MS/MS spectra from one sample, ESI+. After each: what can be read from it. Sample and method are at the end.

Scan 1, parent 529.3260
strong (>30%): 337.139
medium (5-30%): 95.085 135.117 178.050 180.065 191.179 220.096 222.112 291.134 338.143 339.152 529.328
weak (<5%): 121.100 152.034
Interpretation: Fragments with one fitting formula: 95.085 C7H11+. Candidate ion formulas, none certain: C30H45N2O6+ (91% of fragment height). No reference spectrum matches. tR 13.5 min.

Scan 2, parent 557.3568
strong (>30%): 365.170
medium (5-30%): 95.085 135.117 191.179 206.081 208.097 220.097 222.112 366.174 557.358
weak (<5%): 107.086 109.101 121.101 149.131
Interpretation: Fragments with one fitting formula: 95.085 C7H11+. No formula scored well. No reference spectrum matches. tR 14.3 min.

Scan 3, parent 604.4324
strong (>30%): 449.398 [C29H53O3+ (loss of C3H10NO4P)] 604.434 [C32H63NO7P+ precursor]
medium (5-30%): 81.070 [C6H9+] 95.085 [C7H11+] 97.065 [C6H9O+] 97.100 [C7H13+] 109.101 [C8H13+] 121.101 129.054 [C6H9O3+] 133.100 [C10H13+] 147.116 [C11H15+] 156.041 [C3H11NO4P+] 357.350 [C26H45+] 450.402
Interpretation: Ion formula probably C32H63NO7P+. Class: Glycerophospholipids. Confidence 0.84. tR 15.7 min.

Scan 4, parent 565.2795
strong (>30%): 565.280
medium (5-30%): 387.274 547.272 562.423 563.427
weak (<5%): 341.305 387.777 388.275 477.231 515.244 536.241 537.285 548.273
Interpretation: Ion formula probably C34H37N4O4+. A better scan would help confirm this. tR 15.8 min.

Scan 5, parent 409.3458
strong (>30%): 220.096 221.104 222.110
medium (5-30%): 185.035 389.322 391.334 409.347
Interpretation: Ion formula probably C29H45O+. A better scan would help confirm this. Much of the strong signal is not assigned to this ion. tR 15.8 min.

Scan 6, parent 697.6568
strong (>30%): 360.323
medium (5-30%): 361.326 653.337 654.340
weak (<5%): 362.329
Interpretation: Ion formula probably C44H86N2NaO2+. Another ion of the same compound would help confirm this. Confidence 0.82. tR 17.0 min.

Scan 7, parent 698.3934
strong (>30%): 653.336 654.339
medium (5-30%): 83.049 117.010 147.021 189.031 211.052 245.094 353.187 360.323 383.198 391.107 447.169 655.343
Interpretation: Mass differences fit C2H7N to 653.336. No formula scored well. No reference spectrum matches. tR 17.0 min.

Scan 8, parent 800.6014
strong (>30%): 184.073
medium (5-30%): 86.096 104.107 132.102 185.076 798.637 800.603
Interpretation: Fragments with one fitting formula: 104.107 C5H14NO+, 86.096 C5H12N+. Possible markers: 104.107 (choline). No formula scored well. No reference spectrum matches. tR 17.2 min.

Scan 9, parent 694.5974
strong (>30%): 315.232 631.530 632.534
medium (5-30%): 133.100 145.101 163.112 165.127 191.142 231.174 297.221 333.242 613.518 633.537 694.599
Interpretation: Candidate ion formulas, none certain: C42H80NO6+ (94% of fragment height). If right, neutral C42H76O6, [M+NH4]+. Under C42H80NO6+: assigned ions: 631.530 C40H71O5+, 613.518 C40H69O4+, 333.242 C21H33O3+, 315.232 C21H31O2+, 297.221 C21H29O+, 231.174 C16H23O+, 191.142 C13H19O+, 165.127 C11H17O+, 163.112 C11H15O+, 145.101 C11H13+, 133.100 C10H13+. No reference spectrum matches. tR 19.1 min.

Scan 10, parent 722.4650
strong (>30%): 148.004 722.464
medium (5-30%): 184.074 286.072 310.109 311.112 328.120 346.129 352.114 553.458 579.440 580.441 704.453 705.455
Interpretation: Mass differences fit H2O to 704.453. Candidate ion formulas, none certain: C38H69NNaO8S+ (100% of fragment height). If right, neutral C38H69NO8S, [M+Na]+. Under C38H69NNaO8S+: main product ions: 704.453 C38H67NNaO7S+, 184.074 C10H11NNaO+. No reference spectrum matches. tR 21.6 min.

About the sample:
Organism or sample type: Spongia (sponge)
Study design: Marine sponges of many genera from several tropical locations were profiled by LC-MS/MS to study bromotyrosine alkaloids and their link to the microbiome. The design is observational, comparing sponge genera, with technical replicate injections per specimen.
Material: frozen sponge tissue
Setting: Solomon Islands
Extract: dichloromethane-methanol (1:1)
Method: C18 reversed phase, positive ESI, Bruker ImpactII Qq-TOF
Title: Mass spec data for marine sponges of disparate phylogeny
Tags: Marine sponge, Natural products
Accession: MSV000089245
